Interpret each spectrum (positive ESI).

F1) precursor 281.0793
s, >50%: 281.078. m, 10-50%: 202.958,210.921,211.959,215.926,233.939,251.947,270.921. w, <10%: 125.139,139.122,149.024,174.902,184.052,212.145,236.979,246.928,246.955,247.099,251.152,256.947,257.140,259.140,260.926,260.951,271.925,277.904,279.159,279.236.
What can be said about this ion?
Ion formula C15H14NaO4+; adduct and structure open. This ion alone may not settle the call. Much of the strong signal is not assigned to this ion. Observed at 9.2 min.

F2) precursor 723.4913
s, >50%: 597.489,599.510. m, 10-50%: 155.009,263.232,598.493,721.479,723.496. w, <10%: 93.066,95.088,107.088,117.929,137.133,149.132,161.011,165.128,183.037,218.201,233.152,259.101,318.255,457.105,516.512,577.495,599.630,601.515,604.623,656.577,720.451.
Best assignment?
Likely formula C41H71O8P ([M+H]+, ion C41H72O8P+). A better scan would help confirm this. Observed at 11.8 min.
Structure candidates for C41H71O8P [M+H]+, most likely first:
CCC=CCC=CCC=CCCCCCCCC(=O)OC(COC(=O)CCCCCCCC=CCC=CCCCCC)COP(=O)(O)OCC 0.26
something else 0.74
Peak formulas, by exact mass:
723.496 C41H72O8P+ (precursor)
599.510 C39H67O4+
165.128 C11H17O+
149.132 C11H17+
137.133 C10H17+

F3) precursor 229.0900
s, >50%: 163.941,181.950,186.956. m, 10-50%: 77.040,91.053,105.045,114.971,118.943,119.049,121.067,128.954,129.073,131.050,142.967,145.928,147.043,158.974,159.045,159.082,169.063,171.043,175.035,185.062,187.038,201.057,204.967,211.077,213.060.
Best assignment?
Small ions: 77.040 C6H5+. Observed at 15.0 min.

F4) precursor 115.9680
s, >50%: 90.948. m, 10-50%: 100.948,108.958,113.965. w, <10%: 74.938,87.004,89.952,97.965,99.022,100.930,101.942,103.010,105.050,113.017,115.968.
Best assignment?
Reads as inorganic or metal-containing ion. Observed at 15.0 min.

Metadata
Organism or sample type: Citrus sinensis
Instrument: maXis 4G
Preparation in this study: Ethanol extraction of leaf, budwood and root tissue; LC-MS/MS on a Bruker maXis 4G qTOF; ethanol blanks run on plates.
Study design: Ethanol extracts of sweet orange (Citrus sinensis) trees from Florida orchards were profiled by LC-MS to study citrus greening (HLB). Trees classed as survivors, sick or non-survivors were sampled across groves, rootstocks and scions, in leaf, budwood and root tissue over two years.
Sample metadata: material: Budwood; strain: Hamlin scion; setting: orchard grove; disease rating: 1; genotype: rootstock Swingle; extract: ethanol
Title: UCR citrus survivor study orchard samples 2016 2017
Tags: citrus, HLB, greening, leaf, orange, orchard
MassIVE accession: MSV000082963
